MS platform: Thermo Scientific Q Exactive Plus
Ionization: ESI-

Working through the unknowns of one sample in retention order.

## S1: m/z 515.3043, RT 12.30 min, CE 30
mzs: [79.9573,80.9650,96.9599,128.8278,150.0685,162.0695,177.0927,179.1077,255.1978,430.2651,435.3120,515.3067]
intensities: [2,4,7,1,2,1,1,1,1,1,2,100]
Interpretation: Likely formula C27H48O7S ([M-H]-, ion C27H47O7S-). A better scan would help confirm this. Estimated probability 0.87.
Assigned peaks: 80.9650 HO3S-; 96.9599 HO4S-; 150.0685 C9H10O2-•; 177.0927 C11H13O2-; 179.1077 C11H15O2-; 435.3120 C26H43O5- (CH4O2S lost); 515.3067 precursor
Structure candidates for C27H48O7S [M-H]-, most likely first: CC(CO)CCCC(C)C1CCC2C3C(O)CC4C(O)C(OS(=O)(=O)O)CCC4(C)C3CCC12C 0.12; CC(CCCC(C)C1CCC2C3C(O)CC4C(O)C(O)CCC4(C)C3CCC12C)COS(=O)(=O)O 0.09; CC(C)C(CCC(C)C1CC(O)C2C3CC(O)C4CC(O)CCC4(C)C3CCC12C)OS(=O)(=O)O 0.05; CC(CCCC(C)C1CCC2C1(C)CCC1C3(C)CCC(O)CC3CC(O)C12O)COS(=O)(=O)O 0.04; none of these 0.70

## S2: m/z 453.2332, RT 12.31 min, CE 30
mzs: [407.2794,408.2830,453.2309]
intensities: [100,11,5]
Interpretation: Best ion formula, uncertain: C24H37O6S-. A better scan would help confirm this. Some main peaks are unassigned, so the spectrum may be mixed. The spectrum may be mixed.

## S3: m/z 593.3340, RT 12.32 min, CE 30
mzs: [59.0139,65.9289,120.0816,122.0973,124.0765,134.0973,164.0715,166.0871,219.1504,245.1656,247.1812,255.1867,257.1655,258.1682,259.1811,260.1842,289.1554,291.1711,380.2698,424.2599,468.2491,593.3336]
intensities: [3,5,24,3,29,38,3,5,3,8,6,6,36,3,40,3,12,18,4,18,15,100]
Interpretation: Ranked ion formulas (unconfirmed): C33H45N4O6- 0.20.

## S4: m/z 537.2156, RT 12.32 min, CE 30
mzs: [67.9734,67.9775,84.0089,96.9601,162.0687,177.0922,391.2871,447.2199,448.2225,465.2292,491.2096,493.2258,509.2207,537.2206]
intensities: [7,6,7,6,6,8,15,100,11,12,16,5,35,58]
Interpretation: Neutral losses: CO to 509.2207. Ranked ion formulas (unconfirmed): C28H30FN4O6- 0.12. The spectrum may be mixed.

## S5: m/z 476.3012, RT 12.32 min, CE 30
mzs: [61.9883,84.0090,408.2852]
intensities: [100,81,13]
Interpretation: Best ion formula, uncertain: C27H42NO6-. This ion alone may not settle the call. Estimated probability 0.82.
Assigned peaks: 84.0090 C3H2NO2-

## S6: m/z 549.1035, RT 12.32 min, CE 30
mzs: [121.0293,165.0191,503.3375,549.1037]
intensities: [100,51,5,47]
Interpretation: Tentatively O=C(O)c1ccc(C(=O)OCCOC(=O)c2ccc(C(=O)OCCOC(=O)c3ccc(C(=O)O)cc3)cc2)cc1 or a related isomer (C28H22O12, [M-H]-). Estimated probability 0.50.
Assigned peaks: 121.0293 C7H5O2-; 165.0191 C8H5O4-; 549.1037 precursor
Structure candidates for C28H22O12 [M-H]-, most likely first: O=C(O)c1ccc(C(=O)OCCOC(=O)c2ccc(C(=O)OCCOC(=O)c3ccc(C(=O)O)cc3)cc2)cc1 0.38; none of these 0.62

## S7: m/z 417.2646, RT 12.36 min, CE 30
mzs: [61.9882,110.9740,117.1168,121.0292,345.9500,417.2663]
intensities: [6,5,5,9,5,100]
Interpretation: Best ion formula, uncertain: C25H37O5-.

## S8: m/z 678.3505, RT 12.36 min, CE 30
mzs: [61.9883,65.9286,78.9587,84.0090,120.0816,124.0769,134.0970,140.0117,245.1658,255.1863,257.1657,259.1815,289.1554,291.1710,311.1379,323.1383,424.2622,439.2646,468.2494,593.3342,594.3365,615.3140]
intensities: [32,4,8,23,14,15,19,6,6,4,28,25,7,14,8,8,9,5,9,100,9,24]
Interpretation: No confident match or formula.

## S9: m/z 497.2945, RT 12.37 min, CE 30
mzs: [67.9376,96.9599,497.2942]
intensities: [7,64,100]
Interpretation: Best ion formula, uncertain: C27H45O6S-. This ion alone may not settle the call. Estimated probability 0.82. The spectrum may be mixed.
Assigned peaks: 96.9599 HO4S-; 497.2942 precursor

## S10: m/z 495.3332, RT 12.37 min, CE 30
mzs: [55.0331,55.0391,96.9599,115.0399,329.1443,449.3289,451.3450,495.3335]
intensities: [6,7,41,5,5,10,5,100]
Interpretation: Best ion formula, uncertain: C28H47O7-.

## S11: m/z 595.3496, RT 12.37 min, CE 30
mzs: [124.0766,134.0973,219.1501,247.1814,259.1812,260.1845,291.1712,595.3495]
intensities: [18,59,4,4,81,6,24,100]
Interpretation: Likely Stercobilinogen, CCC1C(=O)NC(Cc2[nH]c(Cc3[nH]c(CC4NC(=O)C(C)C4CC)c(C)c3CCC(=O)O)c(CCC(=O)O)c2C)C1C (C33H48N4O6, [M-H]-). Likely class: Tetrapyrroles and derivatives. Estimated probability 0.73.
Assigned peaks: 124.0766 C7H10NO-; 134.0973 C9H12N-; 219.1501 C13H19N2O-; 247.1814 C15H23N2O-; 259.1812 C16H23N2O-; 291.1712 C16H23N2O3-; 595.3495 precursor
Structure candidates for C33H48N4O6 [M-H]-, most likely first: Stercobilinogen, CCC1C(=O)NC(Cc2[nH]c(Cc3[nH]c(CC4NC(=O)C(C)C4CC)c(C)c3CCC(=O)O)c(CCC(=O)O)c2C)C1C 0.73; none of these 0.27

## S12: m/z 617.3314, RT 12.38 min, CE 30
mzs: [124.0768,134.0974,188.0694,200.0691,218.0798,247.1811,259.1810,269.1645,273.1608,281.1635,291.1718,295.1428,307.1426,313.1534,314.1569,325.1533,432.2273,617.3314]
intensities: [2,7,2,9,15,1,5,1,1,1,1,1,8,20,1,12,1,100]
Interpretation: Tentatively Stercobilinogen, CCC1C(=O)NC(Cc2[nH]c(Cc3[nH]c(CC4NC(=O)C(C)C4CC)c(C)c3CCC(=O)O)c(CCC(=O)O)c2C)C1C (C33H48N4O6, [M+Na-2H]-). Likely class: Tetrapyrroles and derivatives. This ion alone may not settle the call. Estimated probability 0.68.
Assigned peaks: 124.0768 C7H10NO-; 134.0974 C9H12N-; 188.0694 C9H11NNaO2-; 200.0691 C10H11NNaO2-; 218.0798 C10H13NNaO3-; 247.1811 C15H23N2O-; 259.1810 C16H23N2O-; 273.1608 C16H21N2O2-; 281.1635 C16H22N2NaO-; 295.1428 C16H20N2NaO2-; 307.1426 C17H20N2NaO2-; 313.1534 C16H22N2NaO3-; 325.1533 C17H22N2NaO3-; 617.3314 precursor

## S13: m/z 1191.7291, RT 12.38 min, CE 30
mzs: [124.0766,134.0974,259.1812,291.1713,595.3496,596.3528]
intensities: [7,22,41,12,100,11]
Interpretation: Unknown.

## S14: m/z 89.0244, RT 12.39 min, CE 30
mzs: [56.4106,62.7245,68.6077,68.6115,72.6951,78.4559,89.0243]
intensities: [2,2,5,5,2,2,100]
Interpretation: Best ion formula, uncertain: C3H5O3-. A better scan would help confirm this.

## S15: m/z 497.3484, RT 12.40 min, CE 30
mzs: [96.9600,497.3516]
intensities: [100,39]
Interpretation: Best ion formula, uncertain: C28H49O7-. A better scan would help confirm this.
